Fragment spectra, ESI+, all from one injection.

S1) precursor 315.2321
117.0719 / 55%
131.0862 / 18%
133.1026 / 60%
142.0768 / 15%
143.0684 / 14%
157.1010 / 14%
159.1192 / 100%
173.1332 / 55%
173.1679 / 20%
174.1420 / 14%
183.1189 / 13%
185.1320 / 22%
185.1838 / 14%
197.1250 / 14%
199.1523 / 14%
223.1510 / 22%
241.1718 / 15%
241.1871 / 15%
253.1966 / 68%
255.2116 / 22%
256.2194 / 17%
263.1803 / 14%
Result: Likely formula C21H30O2 ([M+H]+, ion C21H31O2+). Much of the strong signal is not assigned to this ion. tR 7.7 min.

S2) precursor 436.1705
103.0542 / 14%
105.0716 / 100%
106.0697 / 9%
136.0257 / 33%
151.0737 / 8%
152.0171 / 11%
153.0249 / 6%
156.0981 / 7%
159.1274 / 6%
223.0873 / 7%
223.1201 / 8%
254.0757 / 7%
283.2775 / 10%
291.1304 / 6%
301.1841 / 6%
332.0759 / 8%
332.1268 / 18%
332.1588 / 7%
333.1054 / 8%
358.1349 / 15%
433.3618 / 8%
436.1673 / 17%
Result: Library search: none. Formula: undetermined. Low-mass fragments fit 103.0542 C8H7+. tR 7.8 min.

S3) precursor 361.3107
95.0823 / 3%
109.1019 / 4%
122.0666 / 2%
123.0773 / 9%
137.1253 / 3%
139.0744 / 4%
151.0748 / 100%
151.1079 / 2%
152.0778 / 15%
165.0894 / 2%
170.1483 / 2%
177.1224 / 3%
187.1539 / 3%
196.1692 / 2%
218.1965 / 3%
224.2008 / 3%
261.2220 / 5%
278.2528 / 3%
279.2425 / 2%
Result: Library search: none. Tentative formulas, best first: C24H41O2+ (36% of fragment height). Under C24H41O2+: main product ions: 261.2220 C18H29O+, 151.0748 C9H11O2+, 139.0744 C8H11O2+, 109.1019 C8H13+. tR 8.0 min.

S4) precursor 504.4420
121.0678 / 6%
135.0753 / 5%
148.0728 / 4%
151.0769 / 19%
162.0669 / 7%
165.0915 / 33% C10H13O2+
173.1343 / 6%
177.0912 / 100% C11H13O2+
178.0904 / 12%
191.1066 / 25% C12H15O2+
191.1439 / 35% C13H19O+
316.0891 / 4%
356.1268 / 4%
359.2887 / 8%
373.3116 / 48% C25H41O2+
374.3105 / 16%
375.3117 / 4%
405.3453 / 6%
485.3900 / 4%
501.2721 / 7%
501.3189 / 11%
502.3213 / 14%
Result: Tentative composition C32H58NO3+. tR 8.0 min.

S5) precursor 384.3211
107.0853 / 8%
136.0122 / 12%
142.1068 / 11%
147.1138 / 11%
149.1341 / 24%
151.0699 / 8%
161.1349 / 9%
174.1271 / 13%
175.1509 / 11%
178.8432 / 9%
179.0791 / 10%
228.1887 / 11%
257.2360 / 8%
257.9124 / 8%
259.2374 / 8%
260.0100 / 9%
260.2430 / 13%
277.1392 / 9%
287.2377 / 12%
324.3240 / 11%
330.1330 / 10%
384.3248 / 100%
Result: Tentative composition C24H43NNaO+. Another ion of the same compound would help confirm this. tR 8.1 min.

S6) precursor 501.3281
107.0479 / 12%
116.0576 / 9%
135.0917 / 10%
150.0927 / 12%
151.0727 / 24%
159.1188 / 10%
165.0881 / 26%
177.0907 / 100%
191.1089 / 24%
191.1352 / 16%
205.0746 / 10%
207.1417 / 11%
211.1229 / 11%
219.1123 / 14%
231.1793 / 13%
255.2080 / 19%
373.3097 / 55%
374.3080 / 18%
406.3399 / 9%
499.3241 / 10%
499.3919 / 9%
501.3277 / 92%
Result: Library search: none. Formula: undetermined. Low-mass fragments fit 150.0927 C9H12NO+. tR 8.1 min.

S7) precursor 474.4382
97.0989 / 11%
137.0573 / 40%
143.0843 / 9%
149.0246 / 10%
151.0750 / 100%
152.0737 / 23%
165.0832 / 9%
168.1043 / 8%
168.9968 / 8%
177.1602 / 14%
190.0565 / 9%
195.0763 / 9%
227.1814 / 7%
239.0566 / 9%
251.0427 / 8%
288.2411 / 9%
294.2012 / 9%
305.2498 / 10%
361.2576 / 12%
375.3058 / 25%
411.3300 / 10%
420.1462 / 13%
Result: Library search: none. Formula: undetermined. tR 8.1 min.

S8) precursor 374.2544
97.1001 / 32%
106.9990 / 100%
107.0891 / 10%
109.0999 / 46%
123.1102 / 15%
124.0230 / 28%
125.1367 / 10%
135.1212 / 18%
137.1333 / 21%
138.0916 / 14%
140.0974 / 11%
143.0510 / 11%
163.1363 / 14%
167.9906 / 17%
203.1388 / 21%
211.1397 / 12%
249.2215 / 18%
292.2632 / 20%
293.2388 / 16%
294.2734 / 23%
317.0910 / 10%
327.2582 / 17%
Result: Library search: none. Formula: undetermined. Low-mass fragments fit 137.1333 C10H17+, 97.1001 C7H13+. tR 8.1 min.

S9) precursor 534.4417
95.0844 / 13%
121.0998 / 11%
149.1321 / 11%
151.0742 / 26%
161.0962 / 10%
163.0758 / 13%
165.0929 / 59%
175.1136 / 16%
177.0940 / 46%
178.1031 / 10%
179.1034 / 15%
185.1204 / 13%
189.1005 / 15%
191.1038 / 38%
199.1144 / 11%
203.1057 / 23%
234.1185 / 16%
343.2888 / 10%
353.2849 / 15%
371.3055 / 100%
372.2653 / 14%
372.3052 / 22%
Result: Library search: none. Formula: undetermined. tR 8.4 min.

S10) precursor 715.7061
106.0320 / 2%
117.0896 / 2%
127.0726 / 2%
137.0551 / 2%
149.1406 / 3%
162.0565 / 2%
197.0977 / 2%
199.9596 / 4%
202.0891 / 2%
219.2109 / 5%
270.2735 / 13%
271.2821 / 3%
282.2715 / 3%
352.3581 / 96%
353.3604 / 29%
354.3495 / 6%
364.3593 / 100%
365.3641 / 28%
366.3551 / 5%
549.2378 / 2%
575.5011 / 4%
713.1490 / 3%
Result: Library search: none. Tentative formulas, best first: C47H91N2O2+ (49% of fragment height). Under C47H91N2O2+: peaks explained: 364.3593 C24H46NO+, 352.3581 C23H46NO+, 219.2109 C16H27+. tR 8.5 min.

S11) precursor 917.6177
163.1101 / 8%
205.1183 / 7%
219.1736 / 22% C15H23O+
267.1225 / 7% C14H19O5+
415.1778 / 89% C23H27O7+
416.1771 / 30% C30H24O2+•
471.2430 / 100%
472.2449 / 26%
527.3026 / 64% C31H43O7+
528.3043 / 28%
529.3188 / 7% C31H45O7+
563.2340 / 15%
581.2379 / 24% C32H37O10+
582.2152 / 8%
582.2551 / 12%
619.2917 / 22% C36H43O9+
620.2957 / 16% C36H44O9+•
637.3112 / 11%
639.4339 / 8%
675.3571 / 13% C40H51O9+
676.3533 / 6%
731.4287 / 11%
Result: Tentative composition C56H85O10+. tR 8.8 min.
Chance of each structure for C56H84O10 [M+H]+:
- 41% CC(C)(C)c1cc(CCC(=O)OCC(CO)(COC(=O)CCc2cc(C(C)(C)C)c(O)c(C(C)(C)C)c2)COC(=O)CCc2cc(C(C)(C)C)c(O)c(C(C)(C)C)c2)cc(C(C)(C)C)c1O
- 59% none of these

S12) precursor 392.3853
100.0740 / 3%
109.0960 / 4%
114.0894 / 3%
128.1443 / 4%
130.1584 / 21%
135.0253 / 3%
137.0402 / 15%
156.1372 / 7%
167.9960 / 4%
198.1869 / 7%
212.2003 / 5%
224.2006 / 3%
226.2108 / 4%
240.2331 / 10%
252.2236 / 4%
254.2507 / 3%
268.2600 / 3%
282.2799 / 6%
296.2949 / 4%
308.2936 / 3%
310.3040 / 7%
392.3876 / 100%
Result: [M+H]+ of C26H49NO; a weak lead is N-octyloctadeca-9,12-dienamide, CCCCCC=CCC=CCCCCCCCC(=O)NCCCCCCCC or something close to it. tR 8.9 min.

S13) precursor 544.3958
213.0818 / 8%
227.0962 / 7%
228.0989 / 21% C11H16O5+•
229.1033 / 7%
244.0907 / 6%
251.0455 / 13%
256.0972 / 77% C15H14NO3+
257.1029 / 16%
259.1203 / 6%
260.1253 / 31%
270.1079 / 16%
287.1101 / 6%
365.3083 / 9%
449.3350 / 10%
452.3536 / 30% C30H46NO2+ loss of C3H8O3
453.3578 / 10%
480.3494 / 100% C31H46NO3+ loss of C2H8O2
481.3521 / 51% C31H47NO3+•
482.3554 / 15%
484.3957 / 6%
512.3705 / 38% C32H50NO4+ loss of CH4O
513.3788 / 10%
Result: Tentative composition C33H54NO5+. tR 8.9 min.

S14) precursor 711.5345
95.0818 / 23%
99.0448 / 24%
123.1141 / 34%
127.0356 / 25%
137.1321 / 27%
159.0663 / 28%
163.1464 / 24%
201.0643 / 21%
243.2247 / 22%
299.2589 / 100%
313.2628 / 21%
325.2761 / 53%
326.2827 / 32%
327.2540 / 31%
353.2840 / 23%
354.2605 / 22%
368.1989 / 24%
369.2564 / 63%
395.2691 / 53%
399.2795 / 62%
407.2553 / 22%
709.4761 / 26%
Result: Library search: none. Formula: undetermined. Low-mass fragments fit 137.1321 C10H17+, 99.0448 C5H7O2+. tR 9.0 min.

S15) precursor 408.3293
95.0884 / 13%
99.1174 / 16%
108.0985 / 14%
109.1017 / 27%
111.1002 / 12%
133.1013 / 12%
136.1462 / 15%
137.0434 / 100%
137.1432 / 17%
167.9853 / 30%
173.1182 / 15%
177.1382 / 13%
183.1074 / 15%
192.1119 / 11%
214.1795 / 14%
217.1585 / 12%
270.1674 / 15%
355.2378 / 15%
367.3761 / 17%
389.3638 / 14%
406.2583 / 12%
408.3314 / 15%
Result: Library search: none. Formula: undetermined. Low-mass fragments fit 133.1013 C10H13+, 109.1017 C8H13+, 99.1174 C7H15+. tR 9.1 min.

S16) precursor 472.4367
95.0825 / 4%
100.1141 / 4%
121.0999 / 10%
129.0726 / 4%
141.1315 / 5%
148.0156 / 6%
151.0753 / 100% C9H11O2+
163.0318 / 4%
167.9960 / 8%
172.0043 / 5%
175.1450 / 5%
179.1038 / 5%
182.0105 / 17%
191.1425 / 9% C13H19O+
247.2144 / 5%
375.2568 / 4%
375.3294 / 9%
376.3291 / 15%
387.2478 / 5%
405.1259 / 5%
414.1753 / 6%
430.3431 / 4%
Result: Tentative composition C28H58NO4+. tR 9.2 min.
Chance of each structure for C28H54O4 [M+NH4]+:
- 18% 10-octadecoxy-10-oxodecanoic acid, CCCCCCCCCCCCCCCCCCOC(=O)CCCCCCCCC(=O)O
- 9% 10-(16-methylheptadecoxy)-10-oxodecanoic acid, CC(C)CCCCCCCCCCCCCCCOC(=O)CCCCCCCCC(=O)O
- 4% 1-O-ethyl 10-O-hexadecyl decanedioate, CCCCCCCCCCCCCCCCOC(=O)CCCCCCCCC(=O)OCC
- 3% dinonyl decanedioate, CCCCCCCCCOC(=O)CCCCCCCCC(=O)OCCCCCCCCC
- 66% none of these

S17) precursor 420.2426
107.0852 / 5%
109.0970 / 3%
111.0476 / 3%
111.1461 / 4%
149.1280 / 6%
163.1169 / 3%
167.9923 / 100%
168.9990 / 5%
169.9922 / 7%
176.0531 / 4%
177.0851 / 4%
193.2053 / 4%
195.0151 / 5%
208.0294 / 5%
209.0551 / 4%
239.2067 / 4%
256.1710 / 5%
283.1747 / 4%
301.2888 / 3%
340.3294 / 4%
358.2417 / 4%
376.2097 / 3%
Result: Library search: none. Formula: undetermined. Low-mass fragments fit 149.1280 C6H17N2O2+, 107.0852 C8H11+. tR 9.2 min.

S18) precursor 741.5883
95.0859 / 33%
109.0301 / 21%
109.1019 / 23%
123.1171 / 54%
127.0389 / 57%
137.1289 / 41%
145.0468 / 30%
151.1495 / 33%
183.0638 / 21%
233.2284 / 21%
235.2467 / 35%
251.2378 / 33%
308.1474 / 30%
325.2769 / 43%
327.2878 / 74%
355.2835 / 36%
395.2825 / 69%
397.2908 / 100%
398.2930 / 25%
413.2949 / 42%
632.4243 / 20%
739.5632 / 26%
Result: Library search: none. Formula: undetermined. Low-mass fragments fit 151.1495 C11H19+, 123.1171 C9H15+, 109.1019 C8H13+, 95.0859 C7H11+. tR 9.5 min.

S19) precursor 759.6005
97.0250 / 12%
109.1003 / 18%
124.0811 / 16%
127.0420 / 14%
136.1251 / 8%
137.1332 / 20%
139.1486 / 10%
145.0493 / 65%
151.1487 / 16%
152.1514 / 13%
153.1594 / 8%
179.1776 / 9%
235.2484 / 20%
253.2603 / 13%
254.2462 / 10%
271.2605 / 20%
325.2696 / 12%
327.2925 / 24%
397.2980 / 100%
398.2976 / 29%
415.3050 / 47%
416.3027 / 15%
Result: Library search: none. Formula: undetermined. Low-mass fragments fit 151.1487 C11H19+, 139.1486 C10H19+, 137.1332 C10H17+. tR 9.5 min.

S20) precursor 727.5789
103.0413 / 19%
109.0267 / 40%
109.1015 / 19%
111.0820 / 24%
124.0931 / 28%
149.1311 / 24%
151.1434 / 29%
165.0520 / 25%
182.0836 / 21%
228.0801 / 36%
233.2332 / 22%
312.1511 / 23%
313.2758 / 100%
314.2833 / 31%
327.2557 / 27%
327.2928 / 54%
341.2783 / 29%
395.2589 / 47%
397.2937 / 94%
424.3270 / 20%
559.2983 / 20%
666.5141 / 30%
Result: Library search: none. Formula: undetermined. Low-mass fragments fit 109.1015 C8H13+. tR 9.6 min.

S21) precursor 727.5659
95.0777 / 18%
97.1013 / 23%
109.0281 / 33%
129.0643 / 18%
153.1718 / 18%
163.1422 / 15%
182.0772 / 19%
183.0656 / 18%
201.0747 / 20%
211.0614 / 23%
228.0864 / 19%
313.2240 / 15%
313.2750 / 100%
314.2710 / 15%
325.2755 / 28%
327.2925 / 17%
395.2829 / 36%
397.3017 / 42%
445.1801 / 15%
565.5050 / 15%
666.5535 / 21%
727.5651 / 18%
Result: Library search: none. Formula: undetermined. Low-mass fragments fit 97.1013 C7H13+. tR 9.6 min.

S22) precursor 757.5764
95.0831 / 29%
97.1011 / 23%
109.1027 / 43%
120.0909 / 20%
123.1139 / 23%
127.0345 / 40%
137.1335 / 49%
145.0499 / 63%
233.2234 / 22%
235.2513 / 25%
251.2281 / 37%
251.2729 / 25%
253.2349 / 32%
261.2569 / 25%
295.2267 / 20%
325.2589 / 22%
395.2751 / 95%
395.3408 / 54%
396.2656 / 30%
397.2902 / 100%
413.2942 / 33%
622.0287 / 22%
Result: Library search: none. Formula: undetermined. Low-mass fragments fit 137.1335 C10H17+, 97.1011 C7H13+. tR 9.6 min.

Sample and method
Organism or sample type: Trachymyrmex septentrionalis fungus garden (with Leucoagaricus fungus)
Instrument: maXis
Study design: Fungus gardens of the ant Trachymyrmex septentrionalis were collected from colonies at several sites and extracted with dichloromethane-methanol. The study is a survey of fungus garden chemistry by LC-MS/MS, with solvent blanks and standard mixes as controls.
Sample: health: healthy; method: UPLC C18 reversed phase, maXis Q-TOF, ESI positive; extract: dichloromethane-methanol 2:1; setting: North Carolina (colony collection site); material: fungus garden; latitude and longitude as deposited: 34.39 N, 79.00 W
Study: Fungus-growing T. septentrionalis Gardens Extracts LC-MS/MS
